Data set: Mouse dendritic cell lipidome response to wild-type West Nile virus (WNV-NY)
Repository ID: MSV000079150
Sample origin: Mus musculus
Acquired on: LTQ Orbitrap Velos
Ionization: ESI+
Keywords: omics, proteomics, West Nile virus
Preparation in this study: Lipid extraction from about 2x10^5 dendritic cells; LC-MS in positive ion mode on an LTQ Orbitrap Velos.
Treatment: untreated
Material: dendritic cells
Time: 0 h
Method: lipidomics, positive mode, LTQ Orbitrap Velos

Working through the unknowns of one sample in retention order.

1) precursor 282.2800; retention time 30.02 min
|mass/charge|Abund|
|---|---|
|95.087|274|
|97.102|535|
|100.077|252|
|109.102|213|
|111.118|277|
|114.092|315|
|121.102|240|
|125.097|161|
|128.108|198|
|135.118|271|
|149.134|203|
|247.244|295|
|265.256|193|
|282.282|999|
Tentatively the lipid FA 18:1 amide (C18H35NO, [M+H]+).
Peaks:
282.282: precursor
265.256: C18H33O+ loss of NH3
247.244: C18H31+ loss of H2O + NH3
149.134: C11H17+
135.118: C10H15+
128.108: C7H14NO+
125.097: C8H13O+
121.102: C9H13+
114.092: C6H12NO+
111.118: C8H15+
109.102: C8H13+
100.077: C5H10NO+
97.102: C7H13+
95.087: C7H11+

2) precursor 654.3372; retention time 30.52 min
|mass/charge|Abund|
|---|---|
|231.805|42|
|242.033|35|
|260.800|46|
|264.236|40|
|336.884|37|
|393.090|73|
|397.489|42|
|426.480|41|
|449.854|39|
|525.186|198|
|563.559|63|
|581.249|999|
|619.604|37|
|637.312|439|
Tentative composition C33H54NO8P2+.
Peaks:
637.312: C33H51O8P2+ loss of NH3
581.249: C29H43O8P2+ loss of C4H11N
525.186: C25H35O8P2+
393.090: C15H23O8P2+
264.236: C17H30NO+
Possible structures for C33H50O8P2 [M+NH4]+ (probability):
0.17 CC(C)(C)c1ccc(OP2(=O)OCC3(CO2)COP(=O)(Oc2ccc(C(C)(C)C)cc2C(C)(C)C)OC3)c(C(C)(C)C)c1
0.83 none of these

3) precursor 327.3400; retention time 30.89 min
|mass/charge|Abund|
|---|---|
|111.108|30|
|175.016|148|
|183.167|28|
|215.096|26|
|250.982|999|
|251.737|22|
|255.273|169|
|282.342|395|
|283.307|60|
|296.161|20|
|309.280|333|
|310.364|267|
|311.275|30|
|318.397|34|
Tentative composition C20H43N2O+. A better scan would help confirm this. Much of the strong signal is not assigned to this ion.

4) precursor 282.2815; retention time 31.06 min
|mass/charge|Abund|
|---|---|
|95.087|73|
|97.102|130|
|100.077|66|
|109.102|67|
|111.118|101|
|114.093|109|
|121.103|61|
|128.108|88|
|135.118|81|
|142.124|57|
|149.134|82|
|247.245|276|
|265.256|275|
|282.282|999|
Tentatively the lipid FA 18:1 amide (C18H35NO, [M+H]+).
Peaks:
282.282: precursor
265.256: C18H33O+ loss of NH3
247.245: C18H31+ loss of H2O + NH3
149.134: C11H17+
142.124: C8H16NO+
135.118: C10H15+
128.108: C7H14NO+
121.103: C9H13+
114.093: C6H12NO+
111.118: C8H15+
109.102: C8H13+
100.077: C5H10NO+
97.102: C7H13+
95.087: C7H11+

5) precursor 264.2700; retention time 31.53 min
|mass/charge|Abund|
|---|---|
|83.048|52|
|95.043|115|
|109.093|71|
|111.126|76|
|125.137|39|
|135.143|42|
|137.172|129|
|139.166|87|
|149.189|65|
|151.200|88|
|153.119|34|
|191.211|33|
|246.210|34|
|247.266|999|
Tentative composition C18H34N+. Another ion of the same compound would help confirm this. Much of the strong signal is not assigned to this ion.

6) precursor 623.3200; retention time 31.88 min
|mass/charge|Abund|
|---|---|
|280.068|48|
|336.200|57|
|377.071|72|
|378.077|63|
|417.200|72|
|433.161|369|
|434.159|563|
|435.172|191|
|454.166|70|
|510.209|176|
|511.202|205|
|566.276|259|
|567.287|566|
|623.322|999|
Tentative composition C33H51O7P2+. The selected precursor is its M+2 isotope peak.

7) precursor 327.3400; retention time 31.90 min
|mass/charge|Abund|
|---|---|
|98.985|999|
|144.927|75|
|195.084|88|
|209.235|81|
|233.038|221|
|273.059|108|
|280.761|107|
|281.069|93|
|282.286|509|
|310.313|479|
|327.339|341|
Tentative composition C20H43N2O+. A better scan would help confirm this.

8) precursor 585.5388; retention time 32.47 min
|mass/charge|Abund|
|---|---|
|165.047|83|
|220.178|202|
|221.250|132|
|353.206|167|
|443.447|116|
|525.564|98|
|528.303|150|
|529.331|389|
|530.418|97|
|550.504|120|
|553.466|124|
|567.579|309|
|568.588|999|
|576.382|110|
Tentative composition C36H70N2NaO2+. Another ion of the same compound would help confirm this. Much of the strong signal is not assigned to this ion.

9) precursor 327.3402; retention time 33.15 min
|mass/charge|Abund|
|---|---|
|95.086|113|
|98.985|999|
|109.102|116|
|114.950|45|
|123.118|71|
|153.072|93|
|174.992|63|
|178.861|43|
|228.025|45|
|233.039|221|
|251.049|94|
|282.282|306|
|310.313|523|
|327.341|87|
Tentative composition C20H43N2O+. A better scan would help confirm this.

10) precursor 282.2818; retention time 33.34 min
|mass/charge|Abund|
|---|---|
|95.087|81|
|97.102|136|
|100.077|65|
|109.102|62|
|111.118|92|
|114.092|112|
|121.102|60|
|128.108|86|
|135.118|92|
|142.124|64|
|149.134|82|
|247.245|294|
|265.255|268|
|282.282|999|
Tentatively the lipid FA 18:1 amide (C18H35NO, [M+H]+).
Peaks:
282.282: precursor
265.255: C18H33O+ loss of NH3
247.245: C18H31+ loss of H2O + NH3
149.134: C11H17+
142.124: C8H16NO+
135.118: C10H15+
128.108: C7H14NO+
121.102: C9H13+
114.092: C6H12NO+
111.118: C8H15+
109.102: C8H13+
100.077: C5H10NO+
97.102: C7H13+
95.087: C7H11+

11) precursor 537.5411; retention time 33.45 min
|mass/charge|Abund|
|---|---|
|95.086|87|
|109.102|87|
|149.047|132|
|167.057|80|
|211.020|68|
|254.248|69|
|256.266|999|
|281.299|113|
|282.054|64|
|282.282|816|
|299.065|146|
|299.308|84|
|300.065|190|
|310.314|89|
C34H69N2O2+; most likely C34H68N2O2 as [M+H]+. No structure assigned. A better scan would help confirm this.
Peaks:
310.314: C20H40NO+
299.308: C18H39N2O+
282.282: C18H36NO+
281.299: C18H37N2+
256.266: C16H34NO+
254.248: C16H32NO+
109.102: C8H13+
95.086: C7H11+
Possible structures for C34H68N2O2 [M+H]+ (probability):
0.17 N-[2-(hexadecanoylamino)ethyl]hexadecanamide, CCCCCCCCCCCCCCCC(=O)NCCNC(=O)CCCCCCCCCCCCCCC
0.03 2-hexyl-N-[2-(2-hexyldecanoylamino)ethyl]decanamide, CCCCCCCCC(CCCCCC)C(=O)NCCNC(=O)C(CCCCCC)CCCCCCCC
0.03 18-(hexadecanoylamino)octadecanamide, CCCCCCCCCCCCCCCC(=O)NCCCCCCCCCCCCCCCCCC(N)=O
0.77 none of these

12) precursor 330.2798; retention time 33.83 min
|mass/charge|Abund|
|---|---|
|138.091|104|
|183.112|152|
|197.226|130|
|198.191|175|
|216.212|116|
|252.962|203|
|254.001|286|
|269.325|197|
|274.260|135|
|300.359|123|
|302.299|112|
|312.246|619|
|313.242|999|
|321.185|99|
Ion formula C20H37NNaO+; adduct and structure open. Another ion of the same compound would help confirm this.

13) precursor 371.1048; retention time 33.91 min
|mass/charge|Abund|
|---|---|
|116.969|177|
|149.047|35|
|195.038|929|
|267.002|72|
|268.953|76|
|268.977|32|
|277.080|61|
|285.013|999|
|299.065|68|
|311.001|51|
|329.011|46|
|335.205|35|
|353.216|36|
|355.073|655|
Reads as siloxane background ion.

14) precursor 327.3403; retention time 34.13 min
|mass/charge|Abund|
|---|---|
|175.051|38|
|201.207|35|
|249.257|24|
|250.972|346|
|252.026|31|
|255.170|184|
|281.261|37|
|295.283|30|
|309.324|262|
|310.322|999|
Tentative composition C20H43N2O+. A better scan would help confirm this. Much of the strong signal is not assigned to this ion.

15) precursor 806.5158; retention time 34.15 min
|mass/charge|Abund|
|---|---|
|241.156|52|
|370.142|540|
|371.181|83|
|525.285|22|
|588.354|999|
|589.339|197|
C48H69N3NaO6+; most likely C48H69N3O6 as [M+Na]+. No structure assigned. Class: Benzene and substituted derivatives. A better scan would help confirm this.
Possible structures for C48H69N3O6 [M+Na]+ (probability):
0.30 Irganox 3114, CC(C)(C)c1cc(Cn2c(=O)n(Cc3cc(C(C)(C)C)c(O)c(C(C)(C)C)c3)c(=O)n(Cc3cc(C(C)(C)C)c(O)c(C(C)(C)C)c3)c2=O)cc(C(C)(C)C)c1O
0.70 none of these
